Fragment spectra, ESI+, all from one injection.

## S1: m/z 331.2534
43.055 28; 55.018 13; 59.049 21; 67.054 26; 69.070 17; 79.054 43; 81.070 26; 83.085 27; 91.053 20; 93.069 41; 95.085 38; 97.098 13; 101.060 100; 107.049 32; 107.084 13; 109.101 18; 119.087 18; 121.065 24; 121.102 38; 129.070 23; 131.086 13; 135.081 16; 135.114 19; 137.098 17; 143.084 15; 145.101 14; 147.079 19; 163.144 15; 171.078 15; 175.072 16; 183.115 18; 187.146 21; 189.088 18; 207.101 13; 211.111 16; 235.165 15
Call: By mass alone: 131.086 C10H11+, 129.070 C10H9+, 121.102 C9H13+, 121.065 C8H9O+, 109.101 C8H13+, 83.085 C6H11+, 81.070 C6H9+, 79.054 C6H7+, 69.070 C5H9+, 67.054 C5H7+, 59.049 C3H7O+, 55.018 C3H3O+, 43.055 C3H7+.

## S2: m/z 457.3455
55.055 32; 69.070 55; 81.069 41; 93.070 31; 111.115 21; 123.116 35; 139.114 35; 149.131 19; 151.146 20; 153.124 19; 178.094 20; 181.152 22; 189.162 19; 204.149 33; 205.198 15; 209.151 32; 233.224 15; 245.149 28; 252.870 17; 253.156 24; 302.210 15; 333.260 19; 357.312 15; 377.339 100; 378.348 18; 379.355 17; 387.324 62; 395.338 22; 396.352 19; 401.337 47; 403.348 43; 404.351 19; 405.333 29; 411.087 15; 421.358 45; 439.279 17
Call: By mass alone: 123.116 C9H15+, 93.070 C7H9+, 81.069 C6H9+, 69.070 C5H9+, 55.055 C4H7+.

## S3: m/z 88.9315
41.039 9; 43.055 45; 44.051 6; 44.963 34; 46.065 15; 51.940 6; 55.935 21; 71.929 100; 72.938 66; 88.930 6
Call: Reads as inorganic or metal-containing ion.

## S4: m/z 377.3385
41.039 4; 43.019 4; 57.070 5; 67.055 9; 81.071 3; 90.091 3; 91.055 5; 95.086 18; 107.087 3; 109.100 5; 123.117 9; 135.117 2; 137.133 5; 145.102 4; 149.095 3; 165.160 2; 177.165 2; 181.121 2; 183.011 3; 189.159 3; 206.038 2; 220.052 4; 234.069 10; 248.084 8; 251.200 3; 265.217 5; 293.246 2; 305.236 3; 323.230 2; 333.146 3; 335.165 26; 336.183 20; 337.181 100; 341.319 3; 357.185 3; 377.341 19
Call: By mass alone: 123.117 C9H15+, 95.086 C7H11+, 67.055 C5H7+, 57.070 C4H9+.

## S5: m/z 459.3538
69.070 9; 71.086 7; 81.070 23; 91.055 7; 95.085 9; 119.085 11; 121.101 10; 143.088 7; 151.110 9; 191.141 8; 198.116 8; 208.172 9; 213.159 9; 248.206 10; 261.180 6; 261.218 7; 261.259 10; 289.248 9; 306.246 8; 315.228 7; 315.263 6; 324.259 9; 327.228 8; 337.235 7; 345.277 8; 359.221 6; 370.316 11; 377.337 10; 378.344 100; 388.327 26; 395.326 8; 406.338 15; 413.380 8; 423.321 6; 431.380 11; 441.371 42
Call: By mass alone: 121.101 C9H13+, 119.085 C9H11+, 91.055 C7H7+, 81.070 C6H9+, 71.086 C5H11+, 69.070 C5H9+.

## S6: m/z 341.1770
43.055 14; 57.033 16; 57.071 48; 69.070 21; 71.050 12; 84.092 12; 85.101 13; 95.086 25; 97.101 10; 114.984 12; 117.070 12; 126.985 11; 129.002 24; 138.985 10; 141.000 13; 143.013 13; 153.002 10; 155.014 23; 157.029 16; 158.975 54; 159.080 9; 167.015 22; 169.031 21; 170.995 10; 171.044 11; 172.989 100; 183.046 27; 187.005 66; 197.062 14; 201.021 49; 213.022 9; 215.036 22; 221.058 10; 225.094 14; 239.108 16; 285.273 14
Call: By mass alone: 117.070 C9H9+, 97.101 C7H13+, 95.086 C7H11+, 85.101 C6H13+, 71.050 C4H7O+, 69.070 C5H9+, 57.071 C4H9+, 57.033 C3H5O+, 43.055 C3H7+.

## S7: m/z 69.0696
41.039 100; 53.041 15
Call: Best ion formula, uncertain: C5H9+.
Peak assignments: 41.039 = C3H5+ (loss of C2H4)
Chance of each structure for C5H10O [M+H-H2O]+: 21% 2-methyl-3-buten-2-ol, C=CC(C)(C)O | 4% PRENOL, CC(C)=CCO | 75% not listed

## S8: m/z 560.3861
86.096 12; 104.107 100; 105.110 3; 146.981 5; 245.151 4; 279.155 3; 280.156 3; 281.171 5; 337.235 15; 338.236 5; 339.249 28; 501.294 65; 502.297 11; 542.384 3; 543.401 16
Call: By mass alone: 104.107 C5H14NO+, 86.096 C5H12N+. Often a marker: 104.107 (choline); isomers are possible.

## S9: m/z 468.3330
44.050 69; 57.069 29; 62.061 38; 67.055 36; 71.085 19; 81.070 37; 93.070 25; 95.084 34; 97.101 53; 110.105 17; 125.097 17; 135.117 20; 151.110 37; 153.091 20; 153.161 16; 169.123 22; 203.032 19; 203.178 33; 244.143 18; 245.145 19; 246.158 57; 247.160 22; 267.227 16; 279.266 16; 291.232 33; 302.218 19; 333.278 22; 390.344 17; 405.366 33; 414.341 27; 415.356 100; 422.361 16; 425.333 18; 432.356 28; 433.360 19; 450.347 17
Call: Losses from the precursor: HCl to 432.356. By mass alone: 169.123 C10H17O2+, 135.117 C10H15+, 125.097 C8H13O+, 97.101 C7H13+, 93.070 C7H9+, 81.070 C6H9+, 71.085 C5H11+, 67.055 C5H7+, 62.061 C2H8NO+, 57.069 C4H9+, 44.050 C2H6N+.

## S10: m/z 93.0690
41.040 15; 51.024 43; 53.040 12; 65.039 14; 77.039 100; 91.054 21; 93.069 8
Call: Best ion formula, uncertain: C7H9+.
Peak assignments: 41.040 = C3H5+ (loss of C4H4) | 51.024 = C4H3+ (loss of C3H6) | 65.039 = C5H5+ (loss of C2H4) | 77.039 = C6H5+ (loss of CH4) | 93.069 = C7H9+ precursor

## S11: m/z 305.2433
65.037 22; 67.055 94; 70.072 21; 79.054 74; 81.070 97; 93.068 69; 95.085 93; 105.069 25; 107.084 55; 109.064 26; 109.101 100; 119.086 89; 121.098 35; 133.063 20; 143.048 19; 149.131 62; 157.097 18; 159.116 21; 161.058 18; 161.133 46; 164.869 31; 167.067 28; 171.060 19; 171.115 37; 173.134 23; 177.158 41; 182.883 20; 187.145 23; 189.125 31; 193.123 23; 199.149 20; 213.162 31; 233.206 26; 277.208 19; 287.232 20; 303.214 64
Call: Losses from the precursor: H2O to 287.232. By mass alone: 109.101 C8H13+, 81.070 C6H9+, 79.054 C6H7+, 67.055 C5H7+. Ranked ion formulas (unconfirmed): C15H33N2O4+, score 0.32.

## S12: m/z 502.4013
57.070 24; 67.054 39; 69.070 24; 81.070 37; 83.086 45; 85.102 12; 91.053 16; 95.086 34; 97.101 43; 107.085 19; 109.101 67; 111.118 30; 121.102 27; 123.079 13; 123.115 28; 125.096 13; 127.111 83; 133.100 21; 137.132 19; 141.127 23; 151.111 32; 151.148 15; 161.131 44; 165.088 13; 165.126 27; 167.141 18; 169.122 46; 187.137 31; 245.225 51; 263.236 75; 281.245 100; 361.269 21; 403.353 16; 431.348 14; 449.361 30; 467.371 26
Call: By mass alone: 151.148 C11H19+, 125.096 C8H13O+, 121.102 C9H13+, 111.118 C8H15+, 109.101 C8H13+, 107.085 C8H11+, 97.101 C7H13+, 95.086 C7H11+, 85.102 C6H13+, 83.086 C6H11+, 81.070 C6H9+, 69.070 C5H9+, 67.054 C5H7+, 57.070 C4H9+. Ranked ion formulas (unconfirmed): C30H52N3O3+, score 0.19.

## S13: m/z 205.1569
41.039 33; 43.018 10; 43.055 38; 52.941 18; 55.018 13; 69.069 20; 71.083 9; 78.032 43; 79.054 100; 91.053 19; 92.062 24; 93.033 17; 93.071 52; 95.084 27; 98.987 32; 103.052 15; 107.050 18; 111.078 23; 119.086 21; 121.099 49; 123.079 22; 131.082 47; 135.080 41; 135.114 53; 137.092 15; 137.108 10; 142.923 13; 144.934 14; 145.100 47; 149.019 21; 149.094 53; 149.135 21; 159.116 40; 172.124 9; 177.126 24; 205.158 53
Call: Losses from the precursor: C2H4 to 177.126, C2H6O to 159.116, C4H8 to 149.094. By mass alone: 79.054 C6H7+, 69.069 C5H9+, 55.018 C3H3O+, 43.055 C3H7+, 43.018 C2H3O+, 41.039 C3H5+.

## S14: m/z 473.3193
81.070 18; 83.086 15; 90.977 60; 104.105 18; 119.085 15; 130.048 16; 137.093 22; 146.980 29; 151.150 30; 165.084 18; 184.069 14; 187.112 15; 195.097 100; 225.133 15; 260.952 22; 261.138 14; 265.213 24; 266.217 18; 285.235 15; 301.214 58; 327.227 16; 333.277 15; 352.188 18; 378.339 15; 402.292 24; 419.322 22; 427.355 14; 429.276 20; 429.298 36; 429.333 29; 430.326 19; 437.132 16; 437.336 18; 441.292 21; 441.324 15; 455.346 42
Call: Losses from the precursor: CH4O to 441.292. By mass alone: 119.085 C9H11+, 83.086 C6H11+, 81.070 C6H9+.

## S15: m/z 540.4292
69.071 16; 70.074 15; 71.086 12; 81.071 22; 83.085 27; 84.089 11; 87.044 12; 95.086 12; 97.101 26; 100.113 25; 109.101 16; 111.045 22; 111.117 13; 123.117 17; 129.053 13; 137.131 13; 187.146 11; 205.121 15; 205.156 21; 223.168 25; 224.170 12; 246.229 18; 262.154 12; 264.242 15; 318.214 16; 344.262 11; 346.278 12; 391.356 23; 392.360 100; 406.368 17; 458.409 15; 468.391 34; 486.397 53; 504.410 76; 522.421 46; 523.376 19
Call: Losses from the precursor: 3 H2O to 486.397. By mass alone: 123.117 C9H15+, 111.117 C8H15+, 109.101 C8H13+, 100.113 C6H14N+, 97.101 C7H13+, 95.086 C7H11+, 87.044 C4H7O2+, 83.085 C6H11+, 81.071 C6H9+, 71.086 C5H11+, 69.071 C5H9+.

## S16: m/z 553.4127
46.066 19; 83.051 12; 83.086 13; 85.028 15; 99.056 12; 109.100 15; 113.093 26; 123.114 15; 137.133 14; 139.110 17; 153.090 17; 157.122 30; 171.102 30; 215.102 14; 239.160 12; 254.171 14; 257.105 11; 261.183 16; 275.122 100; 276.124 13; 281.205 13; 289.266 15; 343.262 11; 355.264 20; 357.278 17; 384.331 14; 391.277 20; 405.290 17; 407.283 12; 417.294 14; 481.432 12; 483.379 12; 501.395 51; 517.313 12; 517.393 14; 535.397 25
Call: Losses from the precursor: 2 H2O to 517.393. By mass alone: 137.133 C10H17+, 99.056 C4H7N2O+, 85.028 C4H5O2+, 83.086 C6H11+, 46.066 C2H8N+.

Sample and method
Source: Homo sapiens
Acquired on: 6545 Q-TOF LC/MS
Project: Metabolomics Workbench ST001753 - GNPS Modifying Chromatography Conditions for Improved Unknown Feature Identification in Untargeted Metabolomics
Tags: GNPS
MassIVE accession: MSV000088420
